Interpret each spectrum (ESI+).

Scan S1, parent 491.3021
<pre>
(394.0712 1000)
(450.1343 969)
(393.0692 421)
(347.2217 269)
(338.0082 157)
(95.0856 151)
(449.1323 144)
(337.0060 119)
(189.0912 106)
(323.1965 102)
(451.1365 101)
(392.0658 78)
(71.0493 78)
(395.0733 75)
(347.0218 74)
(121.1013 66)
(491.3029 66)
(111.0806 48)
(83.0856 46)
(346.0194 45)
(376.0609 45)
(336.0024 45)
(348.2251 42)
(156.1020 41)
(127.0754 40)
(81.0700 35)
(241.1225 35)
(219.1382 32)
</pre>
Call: Best ion formula, uncertain: C28H43O7+. A better scan would help confirm this. Much of the strong signal is not assigned to this ion. RT = 5.0 min

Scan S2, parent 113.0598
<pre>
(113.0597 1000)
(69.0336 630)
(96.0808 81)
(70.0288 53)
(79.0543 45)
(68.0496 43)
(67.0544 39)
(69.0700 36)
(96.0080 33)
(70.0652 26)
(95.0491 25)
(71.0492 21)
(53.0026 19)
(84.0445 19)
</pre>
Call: [M+H-H2O]+ of C6H10O3; best candidate, uncertain: (Hydroxyethyl)methacrylate, C=C(C)C(=O)OCCO. Estimated probability 0.67. RT = 5.1 min.
Peak formulas, by exact mass: 67.0544 C5H7+ (loss of CH2O2) | 69.0336 C4H5O+ (loss of C2H4O) | 69.0700 C5H9+ (loss of CO2) | 113.0597 C6H9O2+ (precursor)
Ranked candidates for C6H10O3 [M+H-H2O]+: (Hydroxyethyl)methacrylate, C=C(C)C(=O)OCCO, p=67% | none of these, p=33%

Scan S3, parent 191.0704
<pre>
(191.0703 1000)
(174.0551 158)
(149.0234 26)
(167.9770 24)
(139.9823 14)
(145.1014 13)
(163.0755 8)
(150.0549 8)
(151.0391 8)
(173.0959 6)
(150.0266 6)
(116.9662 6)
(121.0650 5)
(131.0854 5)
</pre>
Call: Composition C11H11O3+; not identified further. A better scan would help confirm this. RT = 5.1 min

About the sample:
Organism or sample type: Alternaria
Instrument: Q Exactive
This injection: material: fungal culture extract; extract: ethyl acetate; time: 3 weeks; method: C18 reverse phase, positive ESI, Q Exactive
Project: Chemical and Genetic Fungal Diversity
